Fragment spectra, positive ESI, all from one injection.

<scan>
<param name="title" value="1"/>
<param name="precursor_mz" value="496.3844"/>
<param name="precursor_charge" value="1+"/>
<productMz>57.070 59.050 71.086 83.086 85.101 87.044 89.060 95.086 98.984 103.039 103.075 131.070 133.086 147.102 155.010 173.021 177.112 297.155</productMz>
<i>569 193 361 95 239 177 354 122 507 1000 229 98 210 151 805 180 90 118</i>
<annotation>"C4H9+" "C3H7O+" "C5H11+" "C6H11+" "C6H13+" "C4H7O2+" "C4H9O2+" "C7H11+" "" "C4H7O3+" "C5H11O2+" "C6H11O3+" "C6H13O3+" "C7H15O3+" "" "" "C8H17O4+" "C12H25O8+"</annotation>
</scan>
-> Ion C25H54NO8+, likely [M+NH4]+ of C25H50O8; structure open. (p = 0.81). Eluted at 365 s.
Chance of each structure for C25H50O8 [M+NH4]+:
- CCCCCCCCCCCCCOCCOCCOCCOCCOCCOCC(=O)O: 0.11
- CCCCCCCCCCCCCOC(=O)COCCOCCOCCOCCOCCO (in silico): 0.07
- none of these: 0.82

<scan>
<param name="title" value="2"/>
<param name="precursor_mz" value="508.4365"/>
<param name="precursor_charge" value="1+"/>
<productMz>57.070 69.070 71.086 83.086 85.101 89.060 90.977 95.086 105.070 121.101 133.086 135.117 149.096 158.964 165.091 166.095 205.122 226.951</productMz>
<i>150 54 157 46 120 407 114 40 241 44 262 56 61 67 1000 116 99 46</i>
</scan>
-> Small ions: 149.096 C10H13O+, 135.117 C10H15+, 133.086 C6H13O3+, 105.070 C8H9+, 89.060 C4H9O2+, 85.101 C6H13+, 71.086 C5H11+, 69.070 C5H9+, 57.070 C4H9+. Eluted at 366 s.

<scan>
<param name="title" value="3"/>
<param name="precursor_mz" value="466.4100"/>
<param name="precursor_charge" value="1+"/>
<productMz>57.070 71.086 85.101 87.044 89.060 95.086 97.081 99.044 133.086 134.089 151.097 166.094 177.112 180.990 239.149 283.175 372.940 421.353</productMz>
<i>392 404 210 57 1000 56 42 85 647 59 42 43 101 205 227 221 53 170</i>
<annotation>"C4H9+" "C5H11+" "C6H13+" "C4H7O2+" "" "C7H11+" "" "C5H7O2+" "" "" "C6H15O4+" "" "" "" "C10H23O6+" "" "" "C23H49O6+ (loss of C2H7N)"</annotation>
</scan>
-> Tentatively CCCCCCCCCCCCCCCOCCOCCOCCOCCOCCO or a related isomer (C25H52O6, [M+NH4]+). Likely class: Organooxygen compounds. (p = 0.55). Eluted at 367 s.
Chance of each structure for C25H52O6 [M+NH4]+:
- CCCCCCCCCCCCCCCOCCOCCOCCOCCOCCO: 0.55
- none of these: 0.45

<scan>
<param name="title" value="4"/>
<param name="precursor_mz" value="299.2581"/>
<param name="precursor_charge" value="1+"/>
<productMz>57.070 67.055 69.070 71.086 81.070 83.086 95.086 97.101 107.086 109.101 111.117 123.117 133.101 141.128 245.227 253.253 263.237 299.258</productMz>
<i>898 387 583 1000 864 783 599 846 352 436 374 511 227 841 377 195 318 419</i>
<annotation>"C4H9+" "C5H7+" "C5H9+" "C5H11+" "C6H9+" "C6H11+" "C7H11+" "C7H13+" "C8H11+" "C8H13+" "C8H15+" "C9H15+" "C10H13+" "C9H17O+" "C18H29+ (loss of 3 H2O)" "C17H33O+ (loss of CH2O2)" "C18H31O+ (loss of 2 H2O)" "C18H35O3+ precursor"</annotation>
</scan>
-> Ion C18H35O3+, likely [M+H]+ of C18H34O3; structure open. Likely class: Fatty Acyls. (p = 0.82). Eluted at 367 s.
Chance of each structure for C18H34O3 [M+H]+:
- 9-Oxooctadecanoic acid, CCCCCCCCCC(=O)CCCCCCCC(=O)O: 0.30
- 10-Oxooctadecanoic acid, CCCCCCCCC(=O)CCCCCCCCC(=O)O: 0.05
- FA 18:1+1O, CCCCCCCCC1OC1CCCCCCCC(=O)O: 0.04
- none of these: 0.61

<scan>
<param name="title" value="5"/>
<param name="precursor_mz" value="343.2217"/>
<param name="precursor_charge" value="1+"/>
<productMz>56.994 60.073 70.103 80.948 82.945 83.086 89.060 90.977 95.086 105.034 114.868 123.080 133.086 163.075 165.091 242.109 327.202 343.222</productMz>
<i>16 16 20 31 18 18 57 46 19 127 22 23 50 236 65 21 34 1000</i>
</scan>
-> Small ions: 165.091 C10H13O2+, 133.086 C6H13O3+, 123.080 C8H11O+, 95.086 C7H11+, 89.060 C4H9O2+, 83.086 C6H11+. Eluted at 368 s.

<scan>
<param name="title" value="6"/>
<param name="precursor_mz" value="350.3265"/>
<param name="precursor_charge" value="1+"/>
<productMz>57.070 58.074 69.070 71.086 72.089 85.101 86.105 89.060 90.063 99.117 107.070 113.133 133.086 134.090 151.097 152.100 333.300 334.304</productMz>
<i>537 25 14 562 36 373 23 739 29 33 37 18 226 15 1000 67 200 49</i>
<annotation>"C4H9+" "" "" "C5H11+" "" "C6H13+" "" "" "" "" "" "" "" "" "C6H15O4+" "" "C19H41O4+ (loss of NH3)" ""</annotation>
</scan>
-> Tentatively 2-[2-(2-tridecoxyethoxy)ethoxy]ethanol, CCCCCCCCCCCCCOCCOCCOCCO or a related isomer (C19H40O4, [M+NH4]+). Likely class: Organooxygen compounds. (p = 0.59). Eluted at 369 s.
Chance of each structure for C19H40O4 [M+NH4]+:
- 2-[2-(2-tridecoxyethoxy)ethoxy]ethanol, CCCCCCCCCCCCCOCCOCCOCCO: 0.59
- 2-[2-[2-(11-methyldodecoxy)ethoxy]ethoxy]ethanol, CC(C)CCCCCCCCCCOCCOCCOCCO: 0.07
- none of these: 0.34

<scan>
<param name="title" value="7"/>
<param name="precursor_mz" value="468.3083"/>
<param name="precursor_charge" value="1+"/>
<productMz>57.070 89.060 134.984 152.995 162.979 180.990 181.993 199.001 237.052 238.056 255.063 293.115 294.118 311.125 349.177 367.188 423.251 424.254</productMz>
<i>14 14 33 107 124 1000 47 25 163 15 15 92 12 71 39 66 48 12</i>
<annotation>"" "" "" "C3H6O5P+" "C4H4O5P+" "C4H6O6P+" "" "" "C8H14O6P+" "" "" "" "" "C12H24O7P+" "" "C16H32O7P+" "C20H40O7P+ (loss of C2H7N)" ""</annotation>
</scan>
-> Ion C22H47NO7P+, likely [M+NH4]+ of C22H43O7P; structure open. (p = 0.74). Eluted at 369 s.

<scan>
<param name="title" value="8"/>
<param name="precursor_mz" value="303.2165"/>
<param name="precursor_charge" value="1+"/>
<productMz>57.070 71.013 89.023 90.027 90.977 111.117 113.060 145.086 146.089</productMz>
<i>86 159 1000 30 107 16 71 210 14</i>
<annotation>"C4H9+" "C3H3O2+" "C3H5O3+" "" "" "" "C6H9O2+" "C7H13O3+" ""</annotation>
</scan>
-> [M+H]+ of C16H30O5; best candidate, uncertain: dibutyl 2-butoxybutanedioate, CCCCOC(=O)CC(OCCCC)C(=O)OCCCC. (p = 0.59). Eluted at 370 s.
Chance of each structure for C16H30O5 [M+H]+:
- dibutyl 2-butoxybutanedioate, CCCCOC(=O)CC(OCCCC)C(=O)OCCCC: 0.59
- bis(2-methylpropyl) 2-(2-methylpropoxy)butanedioate, CC(C)COC(=O)CC(OCC(C)C)C(=O)OCC(C)C: 0.09
- none of these: 0.32

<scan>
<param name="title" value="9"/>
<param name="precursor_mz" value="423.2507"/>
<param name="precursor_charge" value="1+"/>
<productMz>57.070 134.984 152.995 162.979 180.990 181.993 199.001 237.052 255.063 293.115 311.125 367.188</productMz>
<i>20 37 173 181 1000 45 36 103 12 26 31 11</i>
<annotation>"" "" "C3H6O5P+" "C4H4O5P+" "C4H6O6P+" "" "" "C8H14O6P+" "" "" "" ""</annotation>
</scan>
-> [M+H]+ of C20H39O7P; best candidate, uncertain: dibutyl 2-dibutoxyphosphorylbutanedioate, CCCCOC(=O)CC(C(=O)OCCCC)P(=O)(OCCCC)OCCCC. Likely class: Organic phosphonic acids and derivatives. (p = 0.63). Eluted at 370 s.
Chance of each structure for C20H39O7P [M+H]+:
- dibutyl 2-dibutoxyphosphorylbutanedioate, CCCCOC(=O)CC(C(=O)OCCCC)P(=O)(OCCCC)OCCCC: 0.63
- none of these: 0.37

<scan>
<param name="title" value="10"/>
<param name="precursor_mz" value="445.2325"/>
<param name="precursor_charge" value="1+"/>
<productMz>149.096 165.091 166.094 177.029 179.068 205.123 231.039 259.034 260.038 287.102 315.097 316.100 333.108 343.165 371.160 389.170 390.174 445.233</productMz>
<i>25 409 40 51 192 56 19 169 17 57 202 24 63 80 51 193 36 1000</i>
<annotation>"C10H13O+" "C10H13O2+" "" "C4H11NaO4P+" "C8H12NaO3+" "C13H17O2+" "C7H13NaO5P+" "C8H13NaO6P+" "" "C11H21NaO5P+" "C12H21NaO6P+" "" "C12H23NaO7P+" "C15H29NaO5P+" "C16H29NaO6P+ (loss of C4H10O)" "C16H31NaO7P+ (loss of C4H8)" "" "C20H39NaO7P+ precursor"</annotation>
</scan>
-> Tentatively dibutyl 2-dibutoxyphosphorylbutanedioate, CCCCOC(=O)CC(C(=O)OCCCC)P(=O)(OCCCC)OCCCC or a related isomer (C20H39O7P, [M+Na]+). (p = 0.51). Eluted at 370 s.
Chance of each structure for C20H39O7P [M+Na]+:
- dibutyl 2-dibutoxyphosphorylbutanedioate, CCCCOC(=O)CC(C(=O)OCCCC)P(=O)(OCCCC)OCCCC: 0.35
- CC(C)COC(=O)CC(C(=O)OCC(C)C)P(=O)(OCC(C)C)OCC(C)C (in silico): 0.04
- none of these: 0.61

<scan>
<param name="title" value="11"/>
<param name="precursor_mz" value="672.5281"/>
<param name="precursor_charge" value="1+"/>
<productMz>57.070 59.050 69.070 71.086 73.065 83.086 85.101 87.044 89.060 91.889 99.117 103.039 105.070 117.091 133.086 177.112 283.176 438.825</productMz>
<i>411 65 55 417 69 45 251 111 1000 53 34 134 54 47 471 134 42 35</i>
<annotation>"C4H9+" "C3H7O+" "C5H9+" "C5H11+" "C4H9O+" "C6H11+" "C6H13+" "C4H7O2+" "C4H9O2+" "" "" "C4H7O3+" "C8H9+" "C6H13O2+" "C6H13O3+" "C8H17O4+" "C12H27O7+" ""</annotation>
</scan>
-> Tentatively CCCCCCCCCCCCCCOCCOCCOCCOCCOCCOCCOCCOCCOCCOCCO or a related isomer (C34H70O11, [M+NH4]+). Likely class: Organooxygen compounds. (p = 0.58). Eluted at 373 s.
Chance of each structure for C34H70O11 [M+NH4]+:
- CCCCCCCCCCCCCCOCCOCCOCCOCCOCCOCCOCCOCCOCCOCCO: 0.58
- none of these: 0.42

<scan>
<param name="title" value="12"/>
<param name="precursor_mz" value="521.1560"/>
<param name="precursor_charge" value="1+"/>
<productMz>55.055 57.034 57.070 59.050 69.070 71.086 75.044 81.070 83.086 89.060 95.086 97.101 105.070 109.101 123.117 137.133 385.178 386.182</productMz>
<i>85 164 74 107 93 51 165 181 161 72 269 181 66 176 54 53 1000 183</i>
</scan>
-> Small ions: 137.133 C10H17+, 123.117 C9H15+, 109.101 C8H13+, 105.070 C8H9+, 97.101 C7H13+, 95.086 C7H11+, 89.060 C4H9O2+, 83.086 C6H11+, 81.070 C6H9+, 75.044 C3H7O2+, 71.086 C5H11+, 69.070 C5H9+, 59.050 C3H7O+, 57.070 C4H9+, 57.034 C3H5O+, 55.055 C4H7+. Ranked ion formulas (unconfirmed): C22H30N2NaO9S+, score 0.13; C28H29N2O4S2+, score 0.11; C30H26NaO7+, score 0.09. Eluted at 373 s.

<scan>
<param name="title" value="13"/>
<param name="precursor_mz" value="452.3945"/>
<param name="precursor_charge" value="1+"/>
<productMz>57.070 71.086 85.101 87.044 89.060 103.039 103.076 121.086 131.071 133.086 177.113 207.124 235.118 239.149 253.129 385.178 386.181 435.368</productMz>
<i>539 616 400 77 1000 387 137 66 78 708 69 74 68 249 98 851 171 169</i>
<annotation>"C4H9+" "C5H11+" "C6H13+" "C4H7O2+" "" "C4H7O3+" "C5H11O2+" "C5H13O3+" "C6H11O3+" "" "" "C9H19O5+" "" "C10H23O6+" "" "" "" "C24H51O6+ (loss of NH3)"</annotation>
</scan>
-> Tentatively CCCCCCCCCCCCCCOCCOCCOCCOCCOCCO or a related isomer (C24H50O6, [M+NH4]+). Likely class: Organooxygen compounds. (p = 0.57). Eluted at 375 s.
Chance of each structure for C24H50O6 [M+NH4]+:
- CCCCCCCCCCCCCCOCCOCCOCCOCCOCCO: 0.57
- none of these: 0.43

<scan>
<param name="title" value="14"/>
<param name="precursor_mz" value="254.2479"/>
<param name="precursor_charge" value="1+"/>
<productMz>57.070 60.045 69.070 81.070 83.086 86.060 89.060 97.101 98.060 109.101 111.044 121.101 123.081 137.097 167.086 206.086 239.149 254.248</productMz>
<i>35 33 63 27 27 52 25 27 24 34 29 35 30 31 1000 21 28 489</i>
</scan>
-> The ion is C16H32NO+. A better scan would help confirm this. Some main peaks are unassigned, so the spectrum may be mixed. Eluted at 376 s.

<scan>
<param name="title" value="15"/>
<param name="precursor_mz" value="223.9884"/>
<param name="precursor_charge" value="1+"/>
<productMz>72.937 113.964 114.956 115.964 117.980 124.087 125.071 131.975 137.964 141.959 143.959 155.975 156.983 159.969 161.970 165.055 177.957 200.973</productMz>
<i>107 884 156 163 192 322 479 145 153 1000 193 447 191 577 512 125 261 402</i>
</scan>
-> Reads as inorganic or metal-containing ion. (p = 0.80). Eluted at 376 s.

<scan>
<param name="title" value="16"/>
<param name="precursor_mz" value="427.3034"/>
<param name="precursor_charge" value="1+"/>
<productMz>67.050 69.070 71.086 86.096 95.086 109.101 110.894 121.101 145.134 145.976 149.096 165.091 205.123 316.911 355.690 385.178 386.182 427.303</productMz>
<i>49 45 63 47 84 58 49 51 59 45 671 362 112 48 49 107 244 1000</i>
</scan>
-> Small ions: 165.091 C10H13O2+, 149.096 C10H13O+, 145.134 C7H17N2O+, 121.101 C9H13+, 109.101 C8H13+, 95.086 C7H11+, 86.096 C5H12N+, 71.086 C5H11+, 69.070 C5H9+. Eluted at 377 s.

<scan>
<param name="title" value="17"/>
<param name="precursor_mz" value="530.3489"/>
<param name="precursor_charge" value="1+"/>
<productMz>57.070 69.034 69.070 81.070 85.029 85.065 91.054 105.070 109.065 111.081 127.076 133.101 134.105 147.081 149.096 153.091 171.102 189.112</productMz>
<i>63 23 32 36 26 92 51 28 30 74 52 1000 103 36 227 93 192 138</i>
<annotation>"C4H9+" "" "" "" "" "C5H9O+" "C7H7+" "" "" "C7H11O+" "C7H11O2+" "C10H13+" "" "" "C10H13O+" "C9H13O2+" "C9H15O3+" "C9H17O4+"</annotation>
</scan>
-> Ion C31H48NO6+, likely [M+NH4]+ of C31H44O6; structure open. Likely class: Benzene and substituted derivatives. (p = 0.89). Eluted at 378 s.

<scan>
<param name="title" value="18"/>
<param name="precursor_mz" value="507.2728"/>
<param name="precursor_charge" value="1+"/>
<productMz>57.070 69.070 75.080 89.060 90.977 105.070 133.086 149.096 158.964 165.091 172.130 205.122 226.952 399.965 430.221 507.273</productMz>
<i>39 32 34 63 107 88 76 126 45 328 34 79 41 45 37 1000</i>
<annotation>"C4H9+" "C5H9+" "C4H11O+" "" "" "C8H9+" "" "C10H13O+" "" "C10H13O2+" "" "C13H17O2+" "" "" "" "C29H40NaO6+ precursor"</annotation>
</scan>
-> Likely CCCc1ccc(C2OC(C(O)CO)C3OC(c4ccc(CCC)cc4)OC(CCC)C3O2)cc1 (C29H40O6, [M+Na]+). Another ion of the same compound would help confirm this. (p = 0.74). Eluted at 378 s.

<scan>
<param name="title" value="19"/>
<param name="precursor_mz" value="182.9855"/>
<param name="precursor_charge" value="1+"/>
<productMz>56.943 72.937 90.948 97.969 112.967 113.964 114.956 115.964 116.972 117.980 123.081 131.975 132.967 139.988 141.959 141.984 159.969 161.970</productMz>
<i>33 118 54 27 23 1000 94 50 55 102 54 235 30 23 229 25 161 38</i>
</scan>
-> Reads as inorganic or metal-containing ion. (p = 0.80). Eluted at 379 s.

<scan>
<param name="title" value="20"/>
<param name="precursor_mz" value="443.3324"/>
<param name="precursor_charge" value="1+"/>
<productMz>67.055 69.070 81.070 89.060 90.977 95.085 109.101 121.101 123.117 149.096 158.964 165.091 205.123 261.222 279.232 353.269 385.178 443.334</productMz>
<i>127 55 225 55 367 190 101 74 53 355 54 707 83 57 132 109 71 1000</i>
<annotation>"C5H7+" "C5H9+" "C6H9+" "" "" "C7H11+" "C8H13+" "C9H13+" "C9H15+" "C10H13O+" "" "C10H13O2+" "" "" "" "" "" "C23H48NaO6+ precursor"</annotation>
</scan>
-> Ion C23H48NaO6+, likely [M+Na]+ of C23H48O6; structure open. Another ion of the same compound would help confirm this. (p = 0.78). Eluted at 379 s.

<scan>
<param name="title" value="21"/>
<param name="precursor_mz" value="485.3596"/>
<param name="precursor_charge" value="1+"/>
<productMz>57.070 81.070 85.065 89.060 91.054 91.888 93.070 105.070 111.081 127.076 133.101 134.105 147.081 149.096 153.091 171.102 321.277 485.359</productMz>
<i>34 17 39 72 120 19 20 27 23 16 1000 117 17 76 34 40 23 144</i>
<annotation>"" "" "" "" "C7H7+" "" "" "" "" "" "C10H13+" "" "" "C10H13O+" "" "C9H15O3+" "" "C29H50NaO4+ precursor"</annotation>
</scan>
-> Ion C29H50NaO4+, likely [M+Na]+ of C29H50O4; structure open. Likely class: Prenol lipids. Another ion of the same compound would help confirm this. (p = 0.85). Eluted at 380 s.

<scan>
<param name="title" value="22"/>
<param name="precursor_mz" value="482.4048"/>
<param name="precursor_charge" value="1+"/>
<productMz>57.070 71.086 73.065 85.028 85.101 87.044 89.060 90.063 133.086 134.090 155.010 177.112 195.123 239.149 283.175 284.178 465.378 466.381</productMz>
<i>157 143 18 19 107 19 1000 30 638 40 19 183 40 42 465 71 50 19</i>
<annotation>"C4H9+" "C5H11+" "" "" "C6H13+" "" "" "" "" "" "" "" "C8H19O5+" "C10H23O6+" "C12H27O7+" "" "C25H53O7+ (loss of NH3)" ""</annotation>
</scan>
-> Ion C25H56NO7+, likely [M+NH4]+ of C25H52O7; structure open. Likely class: Organooxygen compounds. (p = 0.90). Eluted at 381 s.
Chance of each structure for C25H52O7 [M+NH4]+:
- CCCCCCCCCCCCCOCCOCCOCCOCCOCCOCCO: 0.28
- CCCCCCCCCCCC(C)OCCOCCOCCOCCOCCOCCO (in silico): 0.06
- none of these: 0.66

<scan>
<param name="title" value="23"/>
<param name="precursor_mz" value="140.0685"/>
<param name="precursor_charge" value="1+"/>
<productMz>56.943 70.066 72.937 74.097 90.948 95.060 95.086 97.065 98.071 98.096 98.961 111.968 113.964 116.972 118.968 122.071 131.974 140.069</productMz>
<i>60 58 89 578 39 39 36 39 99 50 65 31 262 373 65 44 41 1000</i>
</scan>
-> Small ions: 98.071 C4H8N3+, 95.060 C5H7N2+, 70.066 C4H8N+. Eluted at 382 s.

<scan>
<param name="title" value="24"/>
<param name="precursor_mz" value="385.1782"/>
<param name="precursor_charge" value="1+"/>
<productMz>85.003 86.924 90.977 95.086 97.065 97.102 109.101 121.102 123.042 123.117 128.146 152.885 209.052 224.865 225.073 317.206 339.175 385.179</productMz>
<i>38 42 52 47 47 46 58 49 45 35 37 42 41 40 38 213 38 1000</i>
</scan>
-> Tentative composition C21H30KO4+. A better scan would help confirm this. Eluted at 383 s.

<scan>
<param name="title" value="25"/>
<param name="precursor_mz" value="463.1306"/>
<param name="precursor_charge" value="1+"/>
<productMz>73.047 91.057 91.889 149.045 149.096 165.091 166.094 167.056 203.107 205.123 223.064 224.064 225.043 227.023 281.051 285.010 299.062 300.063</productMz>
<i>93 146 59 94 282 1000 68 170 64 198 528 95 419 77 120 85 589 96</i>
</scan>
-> Small ions: 149.096 C10H13O+. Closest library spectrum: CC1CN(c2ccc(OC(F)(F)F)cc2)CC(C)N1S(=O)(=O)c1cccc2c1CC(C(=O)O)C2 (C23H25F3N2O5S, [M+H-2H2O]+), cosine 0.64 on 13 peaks; too weak to name it. Eluted at 385 s.

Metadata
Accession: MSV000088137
